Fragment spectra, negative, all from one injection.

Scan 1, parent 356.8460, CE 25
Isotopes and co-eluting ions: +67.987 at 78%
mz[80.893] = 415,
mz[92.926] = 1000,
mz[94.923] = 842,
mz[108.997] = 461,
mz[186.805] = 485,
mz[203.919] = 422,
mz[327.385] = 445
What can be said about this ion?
Reads as inorganic or metal-containing ion. Confidence 0.65. Eluted at 1034 s.

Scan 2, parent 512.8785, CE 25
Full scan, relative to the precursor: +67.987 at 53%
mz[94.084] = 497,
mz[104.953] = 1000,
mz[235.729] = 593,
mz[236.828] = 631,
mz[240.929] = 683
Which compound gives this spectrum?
Reads as inorganic or metal-containing ion. Confidence 0.65. Eluted at 976 s.

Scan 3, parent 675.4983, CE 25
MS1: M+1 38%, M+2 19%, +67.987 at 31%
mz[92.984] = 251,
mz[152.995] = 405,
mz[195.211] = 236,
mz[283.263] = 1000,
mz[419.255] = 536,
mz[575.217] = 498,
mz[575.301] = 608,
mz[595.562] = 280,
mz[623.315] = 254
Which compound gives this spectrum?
The ion is C37H72O8P-. Eluted at 925 s.

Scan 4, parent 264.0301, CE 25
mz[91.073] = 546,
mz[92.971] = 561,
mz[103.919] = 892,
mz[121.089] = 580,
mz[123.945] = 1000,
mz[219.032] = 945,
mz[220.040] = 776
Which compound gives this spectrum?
Reads as inorganic or metal-containing ion. This scan alone may not settle the call. Confidence 0.78. Eluted at 1010 s.

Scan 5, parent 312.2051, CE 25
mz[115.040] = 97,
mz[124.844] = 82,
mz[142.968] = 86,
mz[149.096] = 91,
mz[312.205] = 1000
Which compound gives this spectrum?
Ion formula probably C21H27O2-. The selected precursor is its M+1 isotope peak. Eluted at 1011 s.

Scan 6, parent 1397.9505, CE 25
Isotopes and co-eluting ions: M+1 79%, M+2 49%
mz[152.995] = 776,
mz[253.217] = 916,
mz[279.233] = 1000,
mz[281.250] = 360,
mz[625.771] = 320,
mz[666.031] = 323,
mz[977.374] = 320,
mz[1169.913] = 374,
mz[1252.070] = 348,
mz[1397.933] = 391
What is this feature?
Ion formula probably C77H139O17P2-. Confidence 0.53. Eluted at 909 s.
Annotated peaks: 152.995 C3H6O5P-; 253.217 C16H29O2-; 279.233 C18H31O2-; 1397.933 precursor

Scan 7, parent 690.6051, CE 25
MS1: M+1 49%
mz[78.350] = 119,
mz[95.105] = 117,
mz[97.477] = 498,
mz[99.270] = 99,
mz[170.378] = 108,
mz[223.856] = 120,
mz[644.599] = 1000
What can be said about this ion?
Ion formula probably C43H80NO5-. Confidence 0.90. Eluted at 731 s.
Annotated peaks: 644.599 C42H78NO3-

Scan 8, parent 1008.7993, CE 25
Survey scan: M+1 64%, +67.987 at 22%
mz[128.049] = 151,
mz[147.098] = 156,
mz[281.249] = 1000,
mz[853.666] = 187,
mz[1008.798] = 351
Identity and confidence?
Ion C59H111NO9P-, likely [M-H]- of C59H112NO9P; structure open. This scan alone may not settle the call. Confidence 0.73. Eluted at 907 s.
Structure candidates for C59H112NO9P [M-H]-, most likely first: CCCCCCCCC=CCCCCCCCC(=O)OCC(COP(=O)(O)OCCNC(=O)CCCCCCCCCCCCCCCCC)OC(=O)CCCCCCCC=CCCCCCCCC 0.10; CCCCCCC=CCCCCCCCCCC(=O)OCC(COP(=O)(O)OCCNC(=O)CCCCCCCC=CCCCCCCCC)OC(=O)CCCCCCCCCCCCCCCCC 0.06; CCCCCCCCC=CCCCCCCCC(=O)NCCOP(=O)(O)OCC(COC(=O)CCCCCCCC=CCCCCCCCC)OC(=O)CCCCCCCCCCCCCCCCC 0.04; CCCCCCCCC=CCCCCCCCC(=O)NCCOP(=O)(O)OCC(COC(=O)CCCCC=CCCCCCCCCCCC)OC(=O)CCCCCCCCCCCCCCCCC 0.03; CCCCCCC=CCCCCCCCCCC(=O)NCCOP(=O)(O)OCC(COC(=O)CCCCC=CCCCCCCCCCCC)OC(=O)CCCCCCCCCCCCCCCCC 0.03; other 0.74
Annotated peaks: 281.249 C18H33O2-; 1008.798 precursor

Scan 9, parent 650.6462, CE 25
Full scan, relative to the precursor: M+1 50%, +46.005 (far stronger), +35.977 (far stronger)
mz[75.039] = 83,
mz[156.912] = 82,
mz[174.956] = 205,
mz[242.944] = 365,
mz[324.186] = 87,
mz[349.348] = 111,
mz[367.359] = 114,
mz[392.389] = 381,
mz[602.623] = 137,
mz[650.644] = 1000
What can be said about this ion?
Likely the lipid Cer 42:0;O2 (C42H85NO3, [M-H]-). Eluted at 866 s.

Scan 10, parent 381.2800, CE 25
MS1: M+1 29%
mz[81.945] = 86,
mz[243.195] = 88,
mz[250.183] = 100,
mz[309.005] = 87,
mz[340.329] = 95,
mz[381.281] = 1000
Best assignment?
Ion formula probably C26H37O2-. Eluted at 998 s.

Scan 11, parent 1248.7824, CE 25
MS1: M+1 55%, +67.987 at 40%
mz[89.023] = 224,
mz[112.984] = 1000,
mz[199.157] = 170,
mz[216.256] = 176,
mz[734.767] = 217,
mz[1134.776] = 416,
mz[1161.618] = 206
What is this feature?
Ion formula probably C62H115NNaO22-. This ion alone may not settle the call. Eluted at 697 s.

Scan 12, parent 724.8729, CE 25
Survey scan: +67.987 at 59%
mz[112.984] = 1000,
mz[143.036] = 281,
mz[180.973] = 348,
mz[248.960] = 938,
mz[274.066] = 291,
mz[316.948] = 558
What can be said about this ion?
Reads as salt cluster ion (C11H7O18F6Na8-). Confidence 0.87. Eluted at 990 s.

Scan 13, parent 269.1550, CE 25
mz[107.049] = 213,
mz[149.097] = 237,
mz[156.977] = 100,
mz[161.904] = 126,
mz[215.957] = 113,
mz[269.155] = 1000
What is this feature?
Ion C18H21O2-, likely [M-H]- of C18H22O2; structure open. The spectrum may be mixed. Eluted at 1006 s.

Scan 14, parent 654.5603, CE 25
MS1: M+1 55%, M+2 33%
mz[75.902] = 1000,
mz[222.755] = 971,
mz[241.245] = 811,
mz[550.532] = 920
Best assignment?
Reads as inorganic or metal-containing ion. Confidence 0.65. Eluted at 723 s.

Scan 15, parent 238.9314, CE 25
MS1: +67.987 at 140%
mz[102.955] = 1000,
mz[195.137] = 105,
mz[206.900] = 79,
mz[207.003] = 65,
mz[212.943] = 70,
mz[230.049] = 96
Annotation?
Reads as inorganic or metal-containing ion. Confidence 0.65. Eluted at 950 s.

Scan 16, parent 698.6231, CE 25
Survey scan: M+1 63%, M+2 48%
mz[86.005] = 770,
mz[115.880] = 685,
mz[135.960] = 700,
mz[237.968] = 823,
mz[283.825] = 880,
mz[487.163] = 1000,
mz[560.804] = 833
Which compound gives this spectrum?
Reads as inorganic or metal-containing ion. Confidence 0.65. Eluted at 831 s.

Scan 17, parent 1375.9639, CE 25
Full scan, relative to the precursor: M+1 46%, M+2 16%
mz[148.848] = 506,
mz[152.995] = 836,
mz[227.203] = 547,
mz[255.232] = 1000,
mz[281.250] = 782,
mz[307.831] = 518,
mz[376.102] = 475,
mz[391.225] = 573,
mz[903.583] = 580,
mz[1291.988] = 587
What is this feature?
Ion formula probably C75H141O17P2-. This scan alone may not settle the call. Eluted at 946 s.

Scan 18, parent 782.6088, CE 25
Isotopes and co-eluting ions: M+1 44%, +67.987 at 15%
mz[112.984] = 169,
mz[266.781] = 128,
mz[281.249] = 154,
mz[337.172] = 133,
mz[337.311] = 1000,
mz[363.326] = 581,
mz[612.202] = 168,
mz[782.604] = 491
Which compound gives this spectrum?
Ion C45H85NO7P-, likely [M-H]- of C45H86NO7P; structure open. Likely class: Glycerophospholipids. This scan alone may not settle the call. Confidence 0.76. Eluted at 756 s.
Annotated peaks: 281.249 C18H33O2-; 337.311 C22H41O2-; 363.326 C24H43O2-; 782.604 precursor

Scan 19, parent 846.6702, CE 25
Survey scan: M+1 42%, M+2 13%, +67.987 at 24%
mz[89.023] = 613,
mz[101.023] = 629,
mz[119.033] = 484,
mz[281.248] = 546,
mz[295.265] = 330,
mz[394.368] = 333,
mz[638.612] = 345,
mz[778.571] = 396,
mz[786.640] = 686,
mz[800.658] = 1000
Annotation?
The ion is C47H92NO11-. Eluted at 689 s.

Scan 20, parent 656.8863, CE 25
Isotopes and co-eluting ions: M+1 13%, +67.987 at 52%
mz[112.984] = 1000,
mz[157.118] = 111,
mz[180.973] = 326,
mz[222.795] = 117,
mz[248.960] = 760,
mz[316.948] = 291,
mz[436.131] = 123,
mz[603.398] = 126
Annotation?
Reads as inorganic or metal-containing ion. Confidence 0.80. Eluted at 903 s.

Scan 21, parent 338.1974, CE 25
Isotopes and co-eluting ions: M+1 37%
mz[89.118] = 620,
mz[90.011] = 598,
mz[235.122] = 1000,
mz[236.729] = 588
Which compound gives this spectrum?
Ion formula probably C18H28NO5-. Confidence 0.54. Eluted at 1011 s.
Structure candidates for C17H27NO3 [M+HCOO]-, most likely first: Nordihydrocapsaicin, COc1cc(CNC(=O)CCCCCC(C)C)ccc1O 0.11; other 0.89
Annotated peaks: 235.122 C13H17NO3-•

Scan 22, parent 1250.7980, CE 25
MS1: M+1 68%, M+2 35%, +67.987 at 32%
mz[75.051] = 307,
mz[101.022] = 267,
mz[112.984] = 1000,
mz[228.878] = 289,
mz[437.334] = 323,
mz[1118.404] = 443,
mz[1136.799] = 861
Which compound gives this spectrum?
Ion formula probably C62H117NNaO22-. This ion alone may not settle the call. Some main peaks are unassigned, so the spectrum may be mixed. Eluted at 763 s.

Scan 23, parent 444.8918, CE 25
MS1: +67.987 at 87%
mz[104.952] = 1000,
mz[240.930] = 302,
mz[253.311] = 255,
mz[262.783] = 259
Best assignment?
Reads as inorganic or metal-containing ion. Confidence 0.65. Eluted at 899 s.

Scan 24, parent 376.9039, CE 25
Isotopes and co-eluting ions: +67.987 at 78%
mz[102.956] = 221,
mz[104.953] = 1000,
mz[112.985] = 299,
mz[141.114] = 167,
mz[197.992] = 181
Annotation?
Reads as inorganic or metal-containing ion. Confidence 0.65. Eluted at 1051 s.

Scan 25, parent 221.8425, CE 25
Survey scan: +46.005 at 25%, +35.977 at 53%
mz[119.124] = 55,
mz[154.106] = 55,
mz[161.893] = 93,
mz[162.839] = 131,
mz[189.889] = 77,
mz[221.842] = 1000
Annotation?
Reads as inorganic or metal-containing ion. Confidence 0.65. Eluted at 797 s.

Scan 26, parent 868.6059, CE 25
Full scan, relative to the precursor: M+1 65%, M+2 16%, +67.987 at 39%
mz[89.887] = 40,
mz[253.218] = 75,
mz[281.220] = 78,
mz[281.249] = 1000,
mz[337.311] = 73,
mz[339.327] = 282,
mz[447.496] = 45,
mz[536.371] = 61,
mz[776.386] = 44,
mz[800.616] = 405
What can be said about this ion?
Likely the lipid PE 40:1 (C45H88NO8P, [M-H+HCOONa]-). This ion alone may not settle the call. Confidence 0.73. Eluted at 785 s.
Annotated peaks: 253.218 C16H29O2-; 281.249 C18H33O2-; 337.311 C22H41O2-; 339.327 C22H43O2-

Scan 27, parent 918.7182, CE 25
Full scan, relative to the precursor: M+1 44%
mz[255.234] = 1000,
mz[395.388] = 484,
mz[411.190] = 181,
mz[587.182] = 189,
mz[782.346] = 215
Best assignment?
The ion is C51H101NO10P-. This scan alone may not settle the call. Eluted at 889 s.

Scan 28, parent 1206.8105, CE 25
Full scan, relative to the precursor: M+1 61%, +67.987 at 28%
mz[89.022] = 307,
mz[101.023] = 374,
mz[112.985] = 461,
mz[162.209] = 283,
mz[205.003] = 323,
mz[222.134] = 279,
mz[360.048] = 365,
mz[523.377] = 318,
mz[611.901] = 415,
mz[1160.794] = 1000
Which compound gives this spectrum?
The ion is C63H116NO20-. This scan alone may not settle the call. Some main peaks are unassigned, so the spectrum may be mixed. Eluted at 737 s.

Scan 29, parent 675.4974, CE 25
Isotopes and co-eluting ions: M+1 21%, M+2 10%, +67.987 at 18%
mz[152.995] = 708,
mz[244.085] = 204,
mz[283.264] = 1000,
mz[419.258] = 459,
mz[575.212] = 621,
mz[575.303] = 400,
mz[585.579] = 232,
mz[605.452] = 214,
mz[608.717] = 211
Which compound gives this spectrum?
Ion C37H72O8P-, likely [M-H]- of C37H73O8P; structure open. Eluted at 1035 s.

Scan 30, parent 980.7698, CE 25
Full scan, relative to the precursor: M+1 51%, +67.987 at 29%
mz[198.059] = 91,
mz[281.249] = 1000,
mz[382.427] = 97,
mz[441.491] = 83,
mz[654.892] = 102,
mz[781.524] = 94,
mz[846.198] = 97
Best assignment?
Ion formula probably C57H107NO9P-. Confidence 0.59. Eluted at 864 s.
Structure candidates for C57H108NO9P [M-H]-, most likely first: CCCCCCCCC=CCCCCCCCC(=O)OCC(COP(=O)(O)OCCNC(=O)CCCCCCCCCCCCCCC)OC(=O)CCCCCCCC=CCCCCCCCC 0.22; other 0.78
Annotated peaks: 281.249 C18H33O2-

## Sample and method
Organism: Homo sapiens
Mass spectrometer: Thermo Q Exactive Orbitrap
Study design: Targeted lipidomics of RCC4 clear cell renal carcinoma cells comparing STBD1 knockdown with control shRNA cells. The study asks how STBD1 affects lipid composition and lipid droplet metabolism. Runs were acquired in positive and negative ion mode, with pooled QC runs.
Sample: medium: DMEM with 10% fetal bovine serum; strain: RCC4; genotype: STBD1 knockdown (shSTBD1); method: negative ion mode; extract: methanol-chloroform lipid extraction; material: renal cancer cells
Title: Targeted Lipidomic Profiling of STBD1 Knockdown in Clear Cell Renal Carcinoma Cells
